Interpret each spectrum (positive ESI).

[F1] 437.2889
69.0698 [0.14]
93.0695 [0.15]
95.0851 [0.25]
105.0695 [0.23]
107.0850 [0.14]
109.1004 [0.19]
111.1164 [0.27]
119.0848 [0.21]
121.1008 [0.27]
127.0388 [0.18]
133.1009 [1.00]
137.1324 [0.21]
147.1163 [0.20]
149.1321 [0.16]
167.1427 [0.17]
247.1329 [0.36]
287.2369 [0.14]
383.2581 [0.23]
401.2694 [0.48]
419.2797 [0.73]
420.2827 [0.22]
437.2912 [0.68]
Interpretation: Ion C25H41O6+, likely [M+H]+ of C25H40O6; structure open. Observed at 7.3 min.
Peak formulas, by exact mass: 419.2797: C25H39O5+ (H2O lost); 401.2694: C25H37O4+ (2 H2O lost); 383.2581: C25H35O3+ (3 H2O lost); 287.2369: C20H31O+; 247.1329: C15H19O3+; 167.1427: C11H19O+; 149.1321: C11H17+; 147.1163: C11H15+; 133.1009: C10H13+; 127.0388: C6H7O3+; 119.0848: C9H11+; 111.1164: C8H15+; 109.1004: C8H13+; 107.0850: C8H11+; 105.0695: C8H9+; 95.0851: C7H11+; 93.0695: C7H9+; 69.0698: C5H9+

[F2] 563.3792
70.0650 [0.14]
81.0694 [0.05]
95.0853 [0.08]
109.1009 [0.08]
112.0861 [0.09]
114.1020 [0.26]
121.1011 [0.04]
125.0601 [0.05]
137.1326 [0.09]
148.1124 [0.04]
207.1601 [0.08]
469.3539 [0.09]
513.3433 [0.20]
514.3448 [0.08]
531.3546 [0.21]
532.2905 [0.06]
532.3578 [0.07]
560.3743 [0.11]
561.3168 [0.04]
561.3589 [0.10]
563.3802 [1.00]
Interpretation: Neutral losses: CH4O to 531.3546. Fragments with one fitting formula: 148.1124 C10H14N+, 109.1009 C8H13+, 95.0853 C7H11+, 70.0650 C4H8N+. Possible markers: 70.0650 (proline immonium). Observed at 7.3 min.

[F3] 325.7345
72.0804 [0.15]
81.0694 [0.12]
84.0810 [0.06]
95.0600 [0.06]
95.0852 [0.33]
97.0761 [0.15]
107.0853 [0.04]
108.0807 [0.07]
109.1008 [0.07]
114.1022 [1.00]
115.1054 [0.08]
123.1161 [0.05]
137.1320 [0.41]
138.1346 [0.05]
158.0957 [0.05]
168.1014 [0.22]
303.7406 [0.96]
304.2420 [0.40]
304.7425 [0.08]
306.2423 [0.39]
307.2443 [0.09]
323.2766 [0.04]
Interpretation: Fragments with one fitting formula: 109.1008 C8H13+, 108.0807 C7H10N+, 97.0761 C5H9N2+, 95.0852 C7H11+, 95.0600 C5H7N2+, 84.0810 C5H10N+, 72.0804 C4H10N+. Observed at 7.3 min.

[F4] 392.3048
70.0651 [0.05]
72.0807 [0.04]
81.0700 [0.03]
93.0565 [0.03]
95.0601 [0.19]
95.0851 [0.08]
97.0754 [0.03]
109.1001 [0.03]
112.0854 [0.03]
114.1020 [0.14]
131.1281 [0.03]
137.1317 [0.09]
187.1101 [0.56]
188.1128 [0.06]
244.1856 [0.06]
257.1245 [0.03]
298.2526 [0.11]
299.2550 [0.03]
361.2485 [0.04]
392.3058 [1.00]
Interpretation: Formula candidates: C26H38N3+ (76% of fragment height). Assuming C26H38N3+: fragments: 298.2526 C21H32N+, 114.1020 C5H12N3+, 109.1001 C8H13+, 97.0754 C5H9N2+, 95.0851 C7H11+, 95.0601 C5H7N2+, 81.0700 C6H9+, 72.0807 C4H10N+, 70.0651 C4H8N+. Observed at 7.3 min.

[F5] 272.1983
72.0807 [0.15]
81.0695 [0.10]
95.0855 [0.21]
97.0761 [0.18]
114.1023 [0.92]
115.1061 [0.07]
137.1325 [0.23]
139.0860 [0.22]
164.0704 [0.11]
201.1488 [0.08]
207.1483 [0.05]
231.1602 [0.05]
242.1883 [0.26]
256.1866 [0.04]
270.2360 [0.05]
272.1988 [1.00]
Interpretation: Neutral losses: CH2O to 242.1883. Fragments with one fitting formula: 97.0761 C5H9N2+, 95.0855 C7H11+, 81.0695 C6H9+, 72.0807 C4H10N+. Observed at 7.4 min.

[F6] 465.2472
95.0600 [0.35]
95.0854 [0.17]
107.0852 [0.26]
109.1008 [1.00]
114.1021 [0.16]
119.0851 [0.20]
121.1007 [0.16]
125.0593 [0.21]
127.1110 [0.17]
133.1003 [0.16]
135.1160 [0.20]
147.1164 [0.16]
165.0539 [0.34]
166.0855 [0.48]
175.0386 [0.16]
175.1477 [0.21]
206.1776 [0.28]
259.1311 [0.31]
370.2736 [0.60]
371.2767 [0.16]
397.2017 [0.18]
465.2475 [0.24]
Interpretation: Tentative composition C25H37O8+. Observed at 7.4 min.
Peak formulas, by exact mass: 465.2475: precursor; 397.2017: C24H29O5+ (CH8O3 lost); 259.1311: C16H19O3+; 175.1477: C13H19+; 175.0386: C10H7O3+; 165.0539: C9H9O3+; 147.1164: C11H15+; 135.1160: C10H15+; 133.1003: C10H13+; 127.1110: C8H15O+; 125.0593: C7H9O2+; 119.0851: C9H11+; 109.1008: C8H13+; 107.0852: C8H11+; 95.0854: C7H11+

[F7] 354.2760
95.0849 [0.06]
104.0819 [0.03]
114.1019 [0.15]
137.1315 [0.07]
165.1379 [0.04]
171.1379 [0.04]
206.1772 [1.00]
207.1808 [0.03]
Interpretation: Formula candidates: C19H36N3O3+ (91% of fragment height). Observed at 7.4 min.

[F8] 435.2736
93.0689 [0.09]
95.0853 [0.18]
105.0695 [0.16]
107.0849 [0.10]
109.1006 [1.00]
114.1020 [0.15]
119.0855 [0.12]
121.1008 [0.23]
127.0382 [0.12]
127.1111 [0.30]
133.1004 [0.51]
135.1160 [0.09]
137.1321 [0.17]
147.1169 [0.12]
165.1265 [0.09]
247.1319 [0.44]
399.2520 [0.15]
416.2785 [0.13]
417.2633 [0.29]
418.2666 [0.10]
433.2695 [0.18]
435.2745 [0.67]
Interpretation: Ion C25H39O6+, likely [M+H]+ of C25H38O6; structure open. Observed at 7.5 min.
Peak formulas, by exact mass: 417.2633: C25H37O5+ (H2O lost); 399.2520: C25H35O4+ (2 H2O lost); 247.1319: C15H19O3+; 165.1265: C11H17O+; 147.1169: C11H15+; 135.1160: C10H15+; 133.1004: C10H13+; 127.1111: C8H15O+; 127.0382: C6H7O3+; 119.0855: C9H11+; 109.1006: C8H13+; 107.0849: C8H11+; 105.0695: C8H9+; 95.0853: C7H11+; 93.0689: C7H9+

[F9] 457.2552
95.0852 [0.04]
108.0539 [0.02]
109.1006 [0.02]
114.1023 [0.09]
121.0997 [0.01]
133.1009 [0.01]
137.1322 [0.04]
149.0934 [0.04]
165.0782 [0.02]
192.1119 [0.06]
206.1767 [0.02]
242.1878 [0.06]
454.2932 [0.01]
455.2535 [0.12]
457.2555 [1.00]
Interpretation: Fragments with one fitting formula: 133.1009 C10H13+, 95.0852 C7H11+. Observed at 7.5 min.

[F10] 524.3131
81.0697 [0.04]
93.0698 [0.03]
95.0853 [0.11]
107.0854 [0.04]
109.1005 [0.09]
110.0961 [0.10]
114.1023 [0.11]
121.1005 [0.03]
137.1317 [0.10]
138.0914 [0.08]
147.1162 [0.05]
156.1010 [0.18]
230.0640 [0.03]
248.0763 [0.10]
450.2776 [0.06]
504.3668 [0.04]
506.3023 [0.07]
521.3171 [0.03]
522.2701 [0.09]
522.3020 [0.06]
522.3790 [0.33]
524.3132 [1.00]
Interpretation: Neutral losses: H2O to 506.3023. Fragments with one fitting formula: 110.0961 C7H12N+, 107.0854 C8H11+, 95.0853 C7H11+, 93.0698 C7H9+, 81.0697 C6H9+. Observed at 7.5 min.

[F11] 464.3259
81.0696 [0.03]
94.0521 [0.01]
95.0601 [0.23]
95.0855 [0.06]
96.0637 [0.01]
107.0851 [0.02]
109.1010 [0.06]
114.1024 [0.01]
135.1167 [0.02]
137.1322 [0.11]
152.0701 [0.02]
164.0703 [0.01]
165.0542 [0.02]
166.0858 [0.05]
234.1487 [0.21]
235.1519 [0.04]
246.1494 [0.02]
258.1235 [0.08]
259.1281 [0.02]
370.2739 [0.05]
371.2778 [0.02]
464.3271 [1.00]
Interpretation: Fragments with one fitting formula: 135.1167 C10H15+, 109.1010 C8H13+, 107.0851 C8H11+, 95.0855 C7H11+, 95.0601 C5H7N2+, 81.0696 C6H9+. Formula candidates: C29H42N3O2+ (86% of fragment height). Observed at 7.5 min.

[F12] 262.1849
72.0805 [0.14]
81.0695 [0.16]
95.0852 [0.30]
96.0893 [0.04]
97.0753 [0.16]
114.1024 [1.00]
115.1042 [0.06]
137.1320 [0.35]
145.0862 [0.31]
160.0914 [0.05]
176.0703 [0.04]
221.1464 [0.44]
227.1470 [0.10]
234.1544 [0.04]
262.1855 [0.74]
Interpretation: Fragments with one fitting formula: 72.0805 C4H10N+. Observed at 7.5 min.

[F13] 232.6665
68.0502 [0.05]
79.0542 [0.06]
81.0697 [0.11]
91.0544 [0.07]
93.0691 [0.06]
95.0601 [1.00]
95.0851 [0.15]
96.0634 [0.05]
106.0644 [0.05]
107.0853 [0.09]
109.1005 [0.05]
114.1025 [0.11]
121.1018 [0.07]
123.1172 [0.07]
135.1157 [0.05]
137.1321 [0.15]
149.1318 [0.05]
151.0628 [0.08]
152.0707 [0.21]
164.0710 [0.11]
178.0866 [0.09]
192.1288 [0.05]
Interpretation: No confident match or formula. Observed at 7.5 min.

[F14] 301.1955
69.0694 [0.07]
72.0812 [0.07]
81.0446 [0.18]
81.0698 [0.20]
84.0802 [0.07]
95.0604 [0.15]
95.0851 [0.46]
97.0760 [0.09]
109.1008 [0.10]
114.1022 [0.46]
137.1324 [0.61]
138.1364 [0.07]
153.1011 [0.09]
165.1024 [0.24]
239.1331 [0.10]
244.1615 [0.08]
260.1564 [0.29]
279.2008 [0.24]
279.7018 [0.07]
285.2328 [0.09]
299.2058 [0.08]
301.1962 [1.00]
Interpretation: Fragments with one fitting formula: 109.1008 C8H13+, 97.0760 C5H9N2+, 95.0851 C7H11+, 95.0604 C5H7N2+, 84.0802 C5H10N+, 81.0698 C6H9+, 81.0446 C4H5N2+, 72.0812 C4H10N+, 69.0694 C5H9+. Observed at 7.5 min.

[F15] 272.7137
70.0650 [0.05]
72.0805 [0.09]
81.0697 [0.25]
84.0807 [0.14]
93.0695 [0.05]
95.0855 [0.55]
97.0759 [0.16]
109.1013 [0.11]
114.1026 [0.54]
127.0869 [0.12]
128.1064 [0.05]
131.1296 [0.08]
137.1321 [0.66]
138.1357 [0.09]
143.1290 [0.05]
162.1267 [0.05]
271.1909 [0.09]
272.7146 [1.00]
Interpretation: Fragments with one fitting formula: 72.0805 C4H10N+, 70.0650 C4H8N+. Observed at 7.6 min.

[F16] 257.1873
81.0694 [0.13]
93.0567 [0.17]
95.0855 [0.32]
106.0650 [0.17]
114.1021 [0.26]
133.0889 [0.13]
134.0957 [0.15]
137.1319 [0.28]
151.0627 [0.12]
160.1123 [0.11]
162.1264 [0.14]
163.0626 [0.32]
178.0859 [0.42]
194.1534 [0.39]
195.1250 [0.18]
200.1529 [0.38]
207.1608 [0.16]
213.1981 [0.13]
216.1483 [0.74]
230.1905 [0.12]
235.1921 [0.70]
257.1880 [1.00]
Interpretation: Neutral losses: CO2 to 213.1981. Fragments with one fitting formula: 95.0855 C7H11+. Observed at 7.6 min.

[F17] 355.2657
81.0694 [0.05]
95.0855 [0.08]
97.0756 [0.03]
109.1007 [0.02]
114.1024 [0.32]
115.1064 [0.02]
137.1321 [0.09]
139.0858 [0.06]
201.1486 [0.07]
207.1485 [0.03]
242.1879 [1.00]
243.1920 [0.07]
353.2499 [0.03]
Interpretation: Fragments with one fitting formula: 95.0855 C7H11+. Observed at 7.6 min.

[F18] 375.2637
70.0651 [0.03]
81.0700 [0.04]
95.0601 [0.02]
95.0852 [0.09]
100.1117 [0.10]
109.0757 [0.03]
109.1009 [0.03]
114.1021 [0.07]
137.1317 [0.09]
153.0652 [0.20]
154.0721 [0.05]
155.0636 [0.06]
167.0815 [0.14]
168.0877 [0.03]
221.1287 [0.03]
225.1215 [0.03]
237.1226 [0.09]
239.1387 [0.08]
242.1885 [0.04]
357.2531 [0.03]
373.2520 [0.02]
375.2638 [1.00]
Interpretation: Tentative composition C22H35N2O3+. Observed at 7.6 min.
Peak formulas, by exact mass: 375.2638: precursor; 357.2531: C22H33N2O2+ (H2O lost); 242.1885: C17H24N+; 239.1387: C12H19N2O3+; 237.1226: C12H17N2O3+; 225.1215: C11H17N2O3+; 221.1287: C12H17N2O2+; 167.0815: C8H11N2O2+; 153.0652: C7H9N2O2+; 109.1009: C8H13+; 109.0757: C6H9N2+; 100.1117: C6H14N+; 95.0852: C7H11+; 95.0601: C5H7N2+; 81.0700: C6H9+; 70.0651: C4H8N+

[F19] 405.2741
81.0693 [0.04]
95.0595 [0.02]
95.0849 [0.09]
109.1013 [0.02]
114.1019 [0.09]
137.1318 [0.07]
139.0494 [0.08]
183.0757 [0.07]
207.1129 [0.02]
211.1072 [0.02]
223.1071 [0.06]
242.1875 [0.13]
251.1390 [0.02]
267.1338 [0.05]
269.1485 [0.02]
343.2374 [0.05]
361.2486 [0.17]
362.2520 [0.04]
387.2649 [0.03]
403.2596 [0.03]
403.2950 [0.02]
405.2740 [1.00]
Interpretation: Tentative composition C23H37N2O4+. Observed at 7.6 min.
Chance of each structure for C23H33NO4 [M+NH4]+: CC(C)=CCCC(C)=CCC(C)(C)CN1CC23C=CC(O2)C(C(=O)O)C3C1=O (0.30); not listed (0.70)
Peak formulas, by exact mass: 405.2740: precursor; 387.2649: C23H35N2O3+ (H2O lost); 361.2486: C21H33N2O3+ (C2H4O lost); 343.2374: C21H31N2O2+ (C2H6O2 lost); 269.1485: C13H21N2O4+; 267.1338: C13H19N2O4+; 251.1390: C13H19N2O3+; 223.1071: C11H15N2O3+; 211.1072: C10H15N2O3+; 207.1129: C11H15N2O2+; 183.0757: C8H11N2O3+; 139.0494: C6H7N2O2+; 109.1013: C8H13+; 95.0849: C7H11+; 95.0595: C5H7N2+; 81.0693: C6H9+

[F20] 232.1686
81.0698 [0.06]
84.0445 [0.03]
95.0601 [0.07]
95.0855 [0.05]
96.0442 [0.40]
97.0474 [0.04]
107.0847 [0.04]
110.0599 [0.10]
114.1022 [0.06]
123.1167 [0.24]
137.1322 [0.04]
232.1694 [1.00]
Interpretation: Ion C15H22NO+, likely [M+H]+ of C15H21NO; structure open. Observed at 7.7 min.
Peak formulas, by exact mass: 232.1694: precursor; 110.0599: C6H8NO+; 107.0847: C8H11+; 96.0442: C5H6NO+; 95.0855: C7H11+; 84.0445: C4H6NO+; 81.0698: C6H9+

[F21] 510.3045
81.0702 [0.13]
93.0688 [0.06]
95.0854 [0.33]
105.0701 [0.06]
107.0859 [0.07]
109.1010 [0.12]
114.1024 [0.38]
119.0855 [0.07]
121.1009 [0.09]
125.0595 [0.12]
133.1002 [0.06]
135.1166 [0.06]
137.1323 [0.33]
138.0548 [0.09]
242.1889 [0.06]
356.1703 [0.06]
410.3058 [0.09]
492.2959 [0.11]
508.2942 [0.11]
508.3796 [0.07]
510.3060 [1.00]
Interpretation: Tentative composition C27H44NO8+. Observed at 7.7 min.
Peak formulas, by exact mass: 510.3060: precursor; 492.2959: C27H42NO7+ (H2O lost); 356.1703: C17H26NO7+; 242.1889: C17H24N+; 138.0548: C7H8NO2+; 135.1166: C10H15+; 133.1002: C10H13+; 125.0595: C7H9O2+; 119.0855: C9H11+; 109.1010: C8H13+; 107.0859: C8H11+; 105.0701: C8H9+; 95.0854: C7H11+; 93.0688: C7H9+; 81.0702: C6H9+

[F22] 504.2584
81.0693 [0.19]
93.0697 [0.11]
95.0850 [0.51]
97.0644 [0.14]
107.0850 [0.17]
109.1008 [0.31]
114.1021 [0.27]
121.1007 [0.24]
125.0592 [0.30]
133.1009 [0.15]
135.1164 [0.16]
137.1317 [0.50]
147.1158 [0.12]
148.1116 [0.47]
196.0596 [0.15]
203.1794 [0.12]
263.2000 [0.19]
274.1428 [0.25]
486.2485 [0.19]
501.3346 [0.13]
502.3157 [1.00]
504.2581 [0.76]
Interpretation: Neutral losses: H2O to 486.2485. Fragments with one fitting formula: 135.1164 C10H15+, 133.1009 C10H13+, 109.1008 C8H13+, 93.0697 C7H9+. Observed at 7.9 min.

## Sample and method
Source: Dictyonella (sponge)
Study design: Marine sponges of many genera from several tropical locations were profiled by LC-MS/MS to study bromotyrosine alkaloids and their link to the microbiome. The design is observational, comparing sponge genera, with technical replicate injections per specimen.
Sample: material: frozen sponge tissue; method: C18 reversed phase, positive ESI, Bruker ImpactII Qq-TOF; extract: dichloromethane-methanol (1:1); setting: Solomon Islands
Study: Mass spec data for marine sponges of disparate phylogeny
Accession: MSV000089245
